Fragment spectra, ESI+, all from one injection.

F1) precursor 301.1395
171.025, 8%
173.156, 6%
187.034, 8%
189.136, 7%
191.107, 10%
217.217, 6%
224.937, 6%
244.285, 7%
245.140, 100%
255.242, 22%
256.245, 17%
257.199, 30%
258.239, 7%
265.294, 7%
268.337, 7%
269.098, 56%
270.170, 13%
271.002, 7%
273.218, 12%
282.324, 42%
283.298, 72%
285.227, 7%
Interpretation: Tentative composition C16H22NaO4+. This ion alone may not settle the call. Some main peaks are unassigned, so the spectrum may be mixed. Observed at 12.0 min.

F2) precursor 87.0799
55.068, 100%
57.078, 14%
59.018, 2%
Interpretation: Tentative composition C5H11O+. A better scan would help confirm this. Some main peaks are unassigned, so the spectrum may be mixed. Observed at 12.0 min.

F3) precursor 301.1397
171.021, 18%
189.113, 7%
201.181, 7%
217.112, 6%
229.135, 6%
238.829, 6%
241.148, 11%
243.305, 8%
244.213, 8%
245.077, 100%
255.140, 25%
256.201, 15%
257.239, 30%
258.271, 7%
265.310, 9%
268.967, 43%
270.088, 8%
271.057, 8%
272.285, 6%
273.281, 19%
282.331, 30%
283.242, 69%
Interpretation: Composition C16H22NaO4+; not identified further. This ion alone may not settle the call. Some main peaks are unassigned, so the spectrum may be mixed. Observed at 12.0 min.

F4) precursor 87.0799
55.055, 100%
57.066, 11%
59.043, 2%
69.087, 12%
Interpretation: Ion C5H11O+, likely [M+H]+ of C5H10O; structure open. Class: Organooxygen compounds. A better scan would help confirm this. (p = 0.91). Observed at 12.0 min.
Fragment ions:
- 55.055 C4H7+ loss of CH4O
Candidates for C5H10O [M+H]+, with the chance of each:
- Pentanal, CCCCC=O: 0.06
- 2-Pentanone, CCCC(C)=O: 0.05
- Isovaleraldehyde, CC(C)CC=O: 0.04
- other: 0.85

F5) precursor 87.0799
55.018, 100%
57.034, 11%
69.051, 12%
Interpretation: Tentative composition C5H11O+. A better scan would help confirm this. Some main peaks are unassigned, so the spectrum may be mixed. Observed at 12.1 min.

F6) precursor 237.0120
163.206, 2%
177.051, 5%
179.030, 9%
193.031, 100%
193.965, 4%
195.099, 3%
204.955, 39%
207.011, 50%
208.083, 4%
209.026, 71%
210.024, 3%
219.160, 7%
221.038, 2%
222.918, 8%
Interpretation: Reads as inorganic or metal-containing ion. A better scan would help confirm this. (p = 0.70). Observed at 12.0 min.

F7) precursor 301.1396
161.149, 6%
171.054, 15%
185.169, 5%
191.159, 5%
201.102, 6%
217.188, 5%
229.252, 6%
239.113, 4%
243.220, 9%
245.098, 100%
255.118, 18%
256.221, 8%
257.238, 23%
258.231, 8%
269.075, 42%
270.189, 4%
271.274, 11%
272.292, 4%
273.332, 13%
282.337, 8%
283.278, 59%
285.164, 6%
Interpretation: Composition C16H22NaO4+; not identified further. This ion alone may not settle the call. Some main peaks are unassigned, so the spectrum may be mixed. Observed at 12.0 min.

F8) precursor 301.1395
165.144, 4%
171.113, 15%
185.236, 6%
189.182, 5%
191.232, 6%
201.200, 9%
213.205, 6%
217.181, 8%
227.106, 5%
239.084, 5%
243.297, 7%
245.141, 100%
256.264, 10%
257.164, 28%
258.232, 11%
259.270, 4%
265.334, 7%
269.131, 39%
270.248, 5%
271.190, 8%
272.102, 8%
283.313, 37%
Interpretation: Composition C16H22NaO4+; not identified further. This ion alone may not settle the call. Some main peaks are unassigned, so the spectrum may be mixed. Observed at 12.0 min.

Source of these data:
Organism or sample type: Homo sapiens
Instrument: LTQ Orbitrap Velos (Thermo Scientific)
Preparation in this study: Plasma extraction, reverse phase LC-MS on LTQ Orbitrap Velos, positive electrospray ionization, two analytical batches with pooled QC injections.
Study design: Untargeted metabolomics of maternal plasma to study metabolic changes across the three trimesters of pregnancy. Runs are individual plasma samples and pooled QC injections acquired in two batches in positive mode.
Material: maternal plasma
Dataset: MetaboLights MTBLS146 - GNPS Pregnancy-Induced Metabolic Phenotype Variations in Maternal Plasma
Keywords: Homo sapiens
